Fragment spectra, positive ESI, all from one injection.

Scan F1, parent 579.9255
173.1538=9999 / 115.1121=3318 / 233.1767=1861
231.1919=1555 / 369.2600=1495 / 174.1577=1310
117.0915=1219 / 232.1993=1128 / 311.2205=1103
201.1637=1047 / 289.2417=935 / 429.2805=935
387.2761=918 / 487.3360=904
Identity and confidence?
Low-mass fragments fit 173.1538 C10H21O2+, 117.0915 C6H13O2+, 115.1121 C7H15O+. Observed at 516 s.

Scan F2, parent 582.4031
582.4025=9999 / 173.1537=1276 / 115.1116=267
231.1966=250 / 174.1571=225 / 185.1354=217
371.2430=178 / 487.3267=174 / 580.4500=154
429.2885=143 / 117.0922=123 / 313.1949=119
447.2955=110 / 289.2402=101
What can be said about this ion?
Low-mass fragments fit 173.1537 C10H21O2+. Observed at 517 s.

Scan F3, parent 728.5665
276.2689=9999 (C19H34N+) / 259.2437=1961 / 277.2725=1838
272.2600=1745 / 294.2768=1379 / 530.4933=1150 (C35H64NO2+)
512.3560=812 (C28H50NO7+) / 228.0885=777 / 247.2415=746 (C18H31+)
368.3115=691 / 288.1090=616 (C12H18NO7+) / 518.4899=614
338.3087=574 / 400.2345=532 (C20H34NO7+)
What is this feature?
Tentatively the lipid HexCer 35:2;O3 (C41H77NO9, [M+H]+). This scan alone may not settle the call. Estimated probability 0.69. Observed at 528 s.

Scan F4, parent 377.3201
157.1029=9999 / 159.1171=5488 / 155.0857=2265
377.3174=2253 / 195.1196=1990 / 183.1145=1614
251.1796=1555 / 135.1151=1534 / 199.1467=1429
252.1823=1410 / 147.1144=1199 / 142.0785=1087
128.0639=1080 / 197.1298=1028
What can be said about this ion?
Tentative composition C28H41+. This scan alone may not settle the call. Much of the strong signal is not assigned to this ion. Observed at 532 s.

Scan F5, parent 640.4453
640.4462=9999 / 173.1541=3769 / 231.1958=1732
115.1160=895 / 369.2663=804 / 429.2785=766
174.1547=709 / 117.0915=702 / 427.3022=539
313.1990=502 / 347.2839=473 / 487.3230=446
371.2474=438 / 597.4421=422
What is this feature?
Precursor loses HNCO to 597.4421. Low-mass fragments fit 173.1541 C10H21O2+, 117.0915 C6H13O2+. Observed at 535 s.

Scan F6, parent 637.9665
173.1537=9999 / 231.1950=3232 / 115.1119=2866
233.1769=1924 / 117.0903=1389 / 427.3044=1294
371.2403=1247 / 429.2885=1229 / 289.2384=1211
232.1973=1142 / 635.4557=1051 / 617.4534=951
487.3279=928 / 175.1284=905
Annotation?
Low-mass fragments fit 173.1537 C10H21O2+, 115.1119 C7H15O+. Observed at 535 s.

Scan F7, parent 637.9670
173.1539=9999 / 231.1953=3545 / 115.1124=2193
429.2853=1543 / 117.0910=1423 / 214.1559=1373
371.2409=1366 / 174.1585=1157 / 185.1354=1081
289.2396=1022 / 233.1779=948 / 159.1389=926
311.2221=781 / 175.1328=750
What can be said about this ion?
Low-mass fragments fit 173.1539 C10H21O2+, 117.0910 C6H13O2+, 115.1124 C7H15O+. Observed at 536 s.

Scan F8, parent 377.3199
252.1871=9999 (C19H24+•) / 211.1480=8188 (C16H19+) / 251.1799=7612 (C19H23+)
253.1929=6269 / 183.1163=5673 (C14H15+) / 237.1619=5385
199.1477=5268 (C15H19+) / 197.1301=5058 / 155.0859=4585 (C12H11+)
225.1658=3664 / 157.1014=3623 (C12H13+) / 239.1823=3227
145.1017=2644 (C11H13+) / 169.1006=2605 (C13H13+)
What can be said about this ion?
Tentative composition C28H41+. Estimated probability 0.73. Observed at 536 s.
Candidates, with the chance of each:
- CC(C)C(C)C=CC(C)C1CC=C2C3=C(CCC21C)C1(C)CCC(O)CC1=CC3 as [M+H-H2O]+ 8%
- CC(C)C(C)C=CC(C)C1CCC2C3=CC=C4C=CCCC4(C)C3=CCC21C as [M+H]+ 7%
- none of these 85%

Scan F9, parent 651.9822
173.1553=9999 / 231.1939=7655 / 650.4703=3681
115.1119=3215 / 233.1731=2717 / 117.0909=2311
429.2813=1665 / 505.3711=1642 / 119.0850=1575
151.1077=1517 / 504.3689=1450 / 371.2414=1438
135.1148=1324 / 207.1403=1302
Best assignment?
Low-mass fragments fit 151.1077 C5H15N2O3+, 119.0850 C9H11+, 117.0909 C6H13O2+, 115.1119 C7H15O+. Observed at 538 s.

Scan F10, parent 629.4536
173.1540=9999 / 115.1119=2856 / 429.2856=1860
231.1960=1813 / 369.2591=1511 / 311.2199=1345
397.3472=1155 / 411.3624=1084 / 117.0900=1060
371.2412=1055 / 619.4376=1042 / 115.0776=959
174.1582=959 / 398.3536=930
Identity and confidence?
Low-mass fragments fit 173.1540 C10H21O2+, 115.1119 C7H15O+. Observed at 539 s.

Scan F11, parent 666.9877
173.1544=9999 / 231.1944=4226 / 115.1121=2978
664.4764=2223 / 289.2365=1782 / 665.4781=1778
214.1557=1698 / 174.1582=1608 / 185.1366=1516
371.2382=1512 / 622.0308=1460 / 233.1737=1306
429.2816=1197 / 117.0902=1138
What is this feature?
Low-mass fragments fit 173.1544 C10H21O2+, 115.1121 C7H15O+. Observed at 546 s.

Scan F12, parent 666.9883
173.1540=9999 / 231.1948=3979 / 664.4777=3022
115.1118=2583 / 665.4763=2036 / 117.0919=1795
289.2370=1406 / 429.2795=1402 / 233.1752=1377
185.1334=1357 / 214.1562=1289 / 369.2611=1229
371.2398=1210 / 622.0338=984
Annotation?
Low-mass fragments fit 173.1540 C10H21O2+, 115.1118 C7H15O+. Observed at 547 s.

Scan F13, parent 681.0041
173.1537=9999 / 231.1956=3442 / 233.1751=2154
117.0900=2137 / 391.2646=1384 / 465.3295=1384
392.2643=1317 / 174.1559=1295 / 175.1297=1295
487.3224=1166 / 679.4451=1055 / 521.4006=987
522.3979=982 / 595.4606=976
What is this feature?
Low-mass fragments fit 173.1537 C10H21O2+. Observed at 548 s.

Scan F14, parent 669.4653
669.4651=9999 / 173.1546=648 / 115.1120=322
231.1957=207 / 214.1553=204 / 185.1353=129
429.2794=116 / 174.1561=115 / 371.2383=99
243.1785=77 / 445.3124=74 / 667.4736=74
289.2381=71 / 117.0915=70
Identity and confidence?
Low-mass fragments fit 117.0915 C6H13O2+, 115.1120 C7H15O+. Observed at 548 s.

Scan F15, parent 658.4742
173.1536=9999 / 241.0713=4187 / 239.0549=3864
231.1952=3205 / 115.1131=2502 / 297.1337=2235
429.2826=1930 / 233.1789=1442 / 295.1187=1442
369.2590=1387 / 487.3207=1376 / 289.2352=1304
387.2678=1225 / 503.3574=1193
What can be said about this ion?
Low-mass fragments fit 173.1536 C10H21O2+. Observed at 549 s.

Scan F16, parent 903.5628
593.2761=9999 (C35H37N4O5+) / 533.2529=5454 / 903.5610=4736 (C55H75N4O7+ precursor)
592.2693=3161 (C37H38NO6+) / 885.5498=2973 (C55H73N4O6+ (H2O lost)) / 594.2830=2964 (C37H40NO6+)
534.2607=2624 / 886.5522=1961 / 535.2658=671
887.5503=659 / 595.2719=557 / 853.5256=384
609.2639=341 / 825.5317=316
Identity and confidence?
Tentative composition C55H75N4O7+. Estimated probability 0.63. Observed at 550 s.

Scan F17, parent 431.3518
167.0706=9999 (C9H11O3+) / 151.0761=4025 (C9H11O2+) / 165.0541=3144 (C9H9O3+)
207.1014=2298 (C12H15O3+) / 193.0860=2019 (C11H13O3+) / 165.0907=1983 (C10H13O2+)
137.0600=1709 (C8H9O2+) / 431.3533=1504 (C28H47O3+ precursor) / 179.0710=1488 (C10H11O3+)
189.0912=1354 (C12H13O2+) / 179.1054=1304 / 203.1069=1200 (C13H15O2+)
175.0756=1199 (C11H11O2+) / 177.0932=1100
Annotation?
Ion C28H47O3+, likely [M+H]+ of C28H46O3; structure open. Estimated probability 0.72. Observed at 551 s.
Candidates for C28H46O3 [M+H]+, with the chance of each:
- CC1=C(C)C2=C(CCC(C)(CCCC(C)CCCC(C)CCCC(C)C)O2)C(=O)C1=O 11%
- CC(=CCC1=C(O)C(C)=C(C)C(=O)C1=O)CCCC(C)CCCC(C)CCCC(C)C 6%
- Cc1c(O)cc2c(c1C)OC(C)(CCCC(C)CCCC(C)CCCC(C)C)CC2=O 5%
- Cc1c(O)cc2c(c1C=O)OC(C)(CCCC(C)CCCC(C)CCCC(C)C)CC2 3%
- none of these 75%

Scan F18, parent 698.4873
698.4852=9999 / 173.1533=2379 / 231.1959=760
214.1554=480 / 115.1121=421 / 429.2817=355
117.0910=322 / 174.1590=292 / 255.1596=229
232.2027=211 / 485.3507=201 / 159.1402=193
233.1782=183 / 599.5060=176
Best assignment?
Low-mass fragments fit 117.0910 C6H13O2+, 115.1121 C7H15O+. Observed at 557 s.

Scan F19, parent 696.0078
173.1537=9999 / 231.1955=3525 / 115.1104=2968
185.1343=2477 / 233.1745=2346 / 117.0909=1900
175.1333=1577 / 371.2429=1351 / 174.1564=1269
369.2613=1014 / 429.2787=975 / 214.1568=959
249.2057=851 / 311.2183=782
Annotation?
Low-mass fragments fit 173.1537 C10H21O2+, 117.0909 C6H13O2+. Observed at 558 s.

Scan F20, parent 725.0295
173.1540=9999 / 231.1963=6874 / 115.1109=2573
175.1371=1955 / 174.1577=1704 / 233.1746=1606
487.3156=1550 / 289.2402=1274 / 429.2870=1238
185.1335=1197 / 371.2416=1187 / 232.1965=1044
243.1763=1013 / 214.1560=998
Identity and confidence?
Low-mass fragments fit 173.1540 C10H21O2+. Observed at 568 s.

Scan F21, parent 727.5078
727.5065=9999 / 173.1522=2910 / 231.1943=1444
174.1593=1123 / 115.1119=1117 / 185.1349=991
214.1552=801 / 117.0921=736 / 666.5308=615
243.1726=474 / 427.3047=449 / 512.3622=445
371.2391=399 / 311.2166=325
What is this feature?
Low-mass fragments fit 174.1593 C8H20N3O+, 115.1119 C7H15O+. Observed at 569 s.

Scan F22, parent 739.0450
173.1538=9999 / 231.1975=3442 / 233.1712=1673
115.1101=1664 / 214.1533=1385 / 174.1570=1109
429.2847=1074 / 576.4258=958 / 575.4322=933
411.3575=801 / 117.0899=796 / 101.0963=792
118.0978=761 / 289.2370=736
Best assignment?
Low-mass fragments fit 173.1538 C10H21O2+, 118.0978 C4H12N3O+, 101.0963 C6H13O+. Observed at 571 s.

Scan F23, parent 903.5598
607.2530=9999 (C35H35N4O6+) / 903.5627=8022 (C55H75N4O7+ precursor) / 547.2316=6889 (C33H31N4O4+)
608.2638=6035 (C37H38NO7+) / 593.2740=4480 (C35H37N4O5+) / 885.5526=3354 (C55H73N4O6+ (H2O lost))
592.2699=2925 (C37H38NO6+) / 548.2374=2820 / 901.5504=2771
886.5531=2651 / 606.2449=2636 (C37H36NO7+) / 883.5343=1997
609.2651=1976 / 575.2600=1969 (C32H37N3O7+•)
What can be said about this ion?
Ion C55H75N4O7+, likely [M+H]+ of C55H74N4O7; structure open. Estimated probability 0.78. Observed at 571 s.

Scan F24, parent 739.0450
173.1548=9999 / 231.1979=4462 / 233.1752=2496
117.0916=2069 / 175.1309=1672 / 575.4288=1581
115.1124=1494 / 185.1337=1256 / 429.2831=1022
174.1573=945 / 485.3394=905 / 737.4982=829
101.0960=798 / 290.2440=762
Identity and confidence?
Low-mass fragments fit 117.0916 C6H13O2+, 115.1124 C7H15O+, 101.0960 C6H13O+. Observed at 572 s.

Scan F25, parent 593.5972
310.3116=9999 (C20H40NO+) / 311.3139=2378 / 309.3238=2082
327.3383=1987 (C20H43N2O+) / 328.3419=729 / 312.3207=243
What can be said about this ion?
Tentative composition C38H77N2O2+. This scan alone may not settle the call. Estimated probability 0.73. Observed at 572 s.
Candidates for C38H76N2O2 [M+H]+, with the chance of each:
- CCCCCCCCCCCCCCCCCC(=O)NCCNC(=O)CCCCCCCCCCCCCCCCC 30%
- CC(C)CCCCCCCCCCCCCCC(=O)NCCNC(=O)CCCCCCCCCCCCCCC(C)C 6%
- none of these 64%

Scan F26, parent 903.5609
903.5641=9999 (C55H75N4O7+ precursor) / 885.5471=3942 (C55H73N4O6+ (H2O lost)) / 607.2562=3481 (C35H35N4O6+)
886.5601=2751 (C55H74N4O6+•) / 547.2322=2448 (C33H31N4O4+) / 608.2625=2276 (C37H38NO7+)
593.2735=1986 (C35H37N4O5+) / 609.2679=1867 (C35H37N4O6+) / 901.5545=1787
825.5334=1776 (C53H69N4O4+ (C2H6O3 lost)) / 592.2592=1626 (C36H36N2O6+•) / 606.2455=1343 (C37H36NO7+)
887.5430=1045 (C55H73N3O7+•) / 533.2657=1041
Best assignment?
Tentative composition C55H75N4O7+. This scan alone may not settle the call. Estimated probability 0.79. Observed at 573 s.

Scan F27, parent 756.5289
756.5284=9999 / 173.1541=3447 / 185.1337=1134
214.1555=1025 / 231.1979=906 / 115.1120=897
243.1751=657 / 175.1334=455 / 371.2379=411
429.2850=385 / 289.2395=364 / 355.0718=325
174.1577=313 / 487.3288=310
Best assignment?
Low-mass fragments fit 173.1541 C10H21O2+, 115.1120 C7H15O+. Observed at 584 s.

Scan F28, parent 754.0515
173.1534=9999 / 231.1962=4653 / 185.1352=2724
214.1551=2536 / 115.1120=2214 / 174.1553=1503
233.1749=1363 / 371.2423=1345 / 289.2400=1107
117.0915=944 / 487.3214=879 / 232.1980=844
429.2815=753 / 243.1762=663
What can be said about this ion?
Low-mass fragments fit 117.0915 C6H13O2+, 115.1120 C7H15O+. Observed at 584 s.

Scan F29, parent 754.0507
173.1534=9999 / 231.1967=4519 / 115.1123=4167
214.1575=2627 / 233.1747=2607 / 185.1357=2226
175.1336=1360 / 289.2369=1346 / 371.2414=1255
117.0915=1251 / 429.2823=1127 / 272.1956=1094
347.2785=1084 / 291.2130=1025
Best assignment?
Low-mass fragments fit 117.0915 C6H13O2+, 115.1123 C7H15O+. Observed at 586 s.

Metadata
Organism or sample type: Atta texana
MS platform: maXis
Setting: fungus garden layer B
Material: fungus garden
Extract: dichloromethane-methanol (2:1)
Method: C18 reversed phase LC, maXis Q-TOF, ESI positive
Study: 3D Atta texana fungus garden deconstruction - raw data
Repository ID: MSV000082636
